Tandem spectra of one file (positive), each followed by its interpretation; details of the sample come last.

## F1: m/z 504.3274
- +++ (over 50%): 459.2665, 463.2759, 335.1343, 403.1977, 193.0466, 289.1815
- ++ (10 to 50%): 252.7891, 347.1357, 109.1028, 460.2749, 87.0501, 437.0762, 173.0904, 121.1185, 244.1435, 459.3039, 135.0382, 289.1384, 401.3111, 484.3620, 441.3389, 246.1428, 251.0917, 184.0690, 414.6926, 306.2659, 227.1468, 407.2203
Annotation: Losses from the precursor: CH3NO to 459.3039, C2H7N to 459.2665. Eluted at 463 s.

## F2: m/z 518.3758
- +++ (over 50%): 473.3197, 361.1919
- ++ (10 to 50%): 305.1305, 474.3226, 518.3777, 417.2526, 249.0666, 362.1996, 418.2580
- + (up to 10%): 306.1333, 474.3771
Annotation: Formula candidates: C31H53NO3P+ (score 0.10, explains 72%). Eluted at 493 s.

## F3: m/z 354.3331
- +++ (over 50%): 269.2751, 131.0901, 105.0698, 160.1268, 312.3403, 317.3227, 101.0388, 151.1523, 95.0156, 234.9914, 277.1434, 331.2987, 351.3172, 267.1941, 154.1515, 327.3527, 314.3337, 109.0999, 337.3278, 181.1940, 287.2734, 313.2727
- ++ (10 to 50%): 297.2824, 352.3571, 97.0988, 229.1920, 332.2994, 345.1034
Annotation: Fragments with one fitting formula: 105.0698 C8H9+, 101.0388 C8H5+. Eluted at 495 s.

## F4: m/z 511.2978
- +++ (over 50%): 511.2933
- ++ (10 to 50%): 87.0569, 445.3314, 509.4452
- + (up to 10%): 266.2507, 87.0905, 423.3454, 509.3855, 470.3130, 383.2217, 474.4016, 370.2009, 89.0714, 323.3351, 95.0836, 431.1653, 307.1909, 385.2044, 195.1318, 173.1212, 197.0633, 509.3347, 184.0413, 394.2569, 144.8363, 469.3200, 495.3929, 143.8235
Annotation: Tentative composition C29H45NaO4P+. This ion alone may not settle the call. Eluted at 501 s.

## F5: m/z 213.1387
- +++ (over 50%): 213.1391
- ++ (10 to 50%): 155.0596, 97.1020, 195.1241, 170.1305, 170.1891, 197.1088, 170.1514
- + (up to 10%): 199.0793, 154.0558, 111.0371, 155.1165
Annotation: Tentative composition C14H17N2+. Eluted at 597 s.

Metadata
Species: Homo sapiens
Acquired on: maXis
Extract: methanol-water (4:1)
Clinical group: healthy, caries free
Material: saliva
Dentition stage: Primary
Method: C18 reverse phase, ESI positive, maXis
Study: Children Saliva
